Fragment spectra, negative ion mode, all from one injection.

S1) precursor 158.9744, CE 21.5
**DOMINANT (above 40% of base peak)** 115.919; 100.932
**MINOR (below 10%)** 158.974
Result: Likely inorganic or metal-containing ion. (p = 0.80). It comes off at 3.6 min.

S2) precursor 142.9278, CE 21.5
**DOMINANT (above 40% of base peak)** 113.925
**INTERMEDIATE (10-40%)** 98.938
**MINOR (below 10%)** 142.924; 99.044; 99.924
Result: Likely inorganic or metal-containing ion. (p = 0.80). It comes off at 3.6 min.

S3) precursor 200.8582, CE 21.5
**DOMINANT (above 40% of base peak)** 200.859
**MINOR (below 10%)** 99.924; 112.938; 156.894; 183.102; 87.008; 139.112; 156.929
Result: Likely inorganic or metal-containing ion. (p = 0.80). It comes off at 3.6 min.

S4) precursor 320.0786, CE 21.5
**DOMINANT (above 40% of base peak)** 222.005 [C10H8NOS2-]; 320.078 [C16H18NO2S2- precursor]; 278.068 [C14H16NOS2-]
**INTERMEDIATE (10-40%)** 179.994 [C8H6NS2-]; 134.006
Result: Tentative composition C16H18NO2S2-. (p = 0.60). It comes off at 3.6 min.

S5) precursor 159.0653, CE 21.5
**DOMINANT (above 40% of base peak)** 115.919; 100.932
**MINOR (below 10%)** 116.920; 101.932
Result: Likely inorganic or metal-containing ion. (p = 0.80) The spectrum may be mixed. It comes off at 3.6 min.

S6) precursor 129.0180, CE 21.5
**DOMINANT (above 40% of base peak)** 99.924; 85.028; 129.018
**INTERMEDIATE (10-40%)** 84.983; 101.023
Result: Likely inorganic or metal-containing ion. (p = 0.80) The spectrum may be mixed. It comes off at 3.6 min.

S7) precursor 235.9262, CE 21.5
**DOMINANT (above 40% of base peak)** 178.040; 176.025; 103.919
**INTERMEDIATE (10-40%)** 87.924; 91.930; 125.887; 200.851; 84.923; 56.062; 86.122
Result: Likely inorganic or metal-containing ion. A better scan would help confirm this. (p = 0.78). It comes off at 3.6 min.

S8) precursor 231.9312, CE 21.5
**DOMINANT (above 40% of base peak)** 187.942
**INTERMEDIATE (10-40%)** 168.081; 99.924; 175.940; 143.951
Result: Likely inorganic or metal-containing ion. (p = 0.65) The spectrum may be mixed. It comes off at 3.6 min.

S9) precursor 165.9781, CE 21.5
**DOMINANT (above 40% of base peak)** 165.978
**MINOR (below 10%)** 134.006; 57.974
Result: Likely inorganic or metal-containing ion. A better scan would help confirm this. (p = 0.78). It comes off at 3.6 min.

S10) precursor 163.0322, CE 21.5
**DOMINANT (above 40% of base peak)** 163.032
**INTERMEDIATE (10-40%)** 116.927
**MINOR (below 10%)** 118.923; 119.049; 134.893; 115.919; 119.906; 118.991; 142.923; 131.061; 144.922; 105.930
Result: Likely inorganic or metal-containing ion. (p = 0.80). It comes off at 3.6 min.

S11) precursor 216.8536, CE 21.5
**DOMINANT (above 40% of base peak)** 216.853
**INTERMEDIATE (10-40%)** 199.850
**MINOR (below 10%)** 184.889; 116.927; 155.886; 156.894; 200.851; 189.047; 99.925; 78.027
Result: Likely inorganic or metal-containing ion. (p = 0.80). It comes off at 3.6 min.

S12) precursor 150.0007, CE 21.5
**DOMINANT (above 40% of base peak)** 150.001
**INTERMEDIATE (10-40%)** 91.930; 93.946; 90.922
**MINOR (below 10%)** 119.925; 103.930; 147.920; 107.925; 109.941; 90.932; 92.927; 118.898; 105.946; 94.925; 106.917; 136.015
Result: Likely inorganic or metal-containing ion. (p = 0.80). It comes off at 3.6 min.

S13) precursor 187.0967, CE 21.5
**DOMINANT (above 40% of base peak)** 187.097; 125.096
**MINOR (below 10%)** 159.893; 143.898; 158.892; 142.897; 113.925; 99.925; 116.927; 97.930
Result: Likely inorganic or metal-containing ion. A better scan would help confirm this. (p = 0.78). It comes off at 3.6 min.

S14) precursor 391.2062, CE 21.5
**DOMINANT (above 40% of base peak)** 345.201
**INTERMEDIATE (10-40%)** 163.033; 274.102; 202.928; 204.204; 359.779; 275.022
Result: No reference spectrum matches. Candidate ion formulas, none certain: C21H31N2O3S- 0.37. Mass differences fit CH2O2 to 345.201. It comes off at 3.6 min.

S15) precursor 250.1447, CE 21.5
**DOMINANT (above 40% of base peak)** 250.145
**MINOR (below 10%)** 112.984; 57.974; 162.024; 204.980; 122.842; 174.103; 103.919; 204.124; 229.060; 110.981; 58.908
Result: Likely inorganic or metal-containing ion. A better scan would help confirm this. (p = 0.78). It comes off at 3.6 min.

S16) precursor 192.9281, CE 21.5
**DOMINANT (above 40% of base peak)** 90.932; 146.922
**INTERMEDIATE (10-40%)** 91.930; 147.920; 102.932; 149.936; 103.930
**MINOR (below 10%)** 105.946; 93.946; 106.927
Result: Likely inorganic or metal-containing ion. (p = 0.80). It comes off at 3.7 min.

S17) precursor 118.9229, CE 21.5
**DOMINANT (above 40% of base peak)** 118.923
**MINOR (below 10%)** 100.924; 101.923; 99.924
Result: Likely inorganic or metal-containing ion. (p = 0.80). It comes off at 3.7 min.

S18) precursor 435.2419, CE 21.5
**DOMINANT (above 40% of base peak)** 435.242 [C21H39O7S- precursor]
**INTERMEDIATE (10-40%)** 281.249 [C18H33O2-]
**MINOR (below 10%)** 152.985 [C3H5O5S-]; 281.277; 163.033; 237.772; 89.089
Result: Tentative composition C21H39O7S-. A better scan would help confirm this. (p = 0.70). It comes off at 3.7 min.

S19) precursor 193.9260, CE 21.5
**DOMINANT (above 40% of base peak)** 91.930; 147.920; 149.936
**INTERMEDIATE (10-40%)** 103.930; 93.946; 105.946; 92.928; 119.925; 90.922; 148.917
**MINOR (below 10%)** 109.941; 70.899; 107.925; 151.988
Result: Likely inorganic or metal-containing ion. (p = 0.80). It comes off at 3.7 min.

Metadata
Species: Solanum lycopersicum
MS platform: Thermo Q Exactive Plus Orbitrap
Preparation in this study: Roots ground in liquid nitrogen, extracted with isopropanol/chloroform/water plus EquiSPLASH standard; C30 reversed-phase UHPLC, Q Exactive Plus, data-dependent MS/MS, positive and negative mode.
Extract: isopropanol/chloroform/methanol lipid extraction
Method: C30 reversed phase, negative mode
Material: roots
Treatment: control (no waterlogging)
Strain: Moneymaker
Title: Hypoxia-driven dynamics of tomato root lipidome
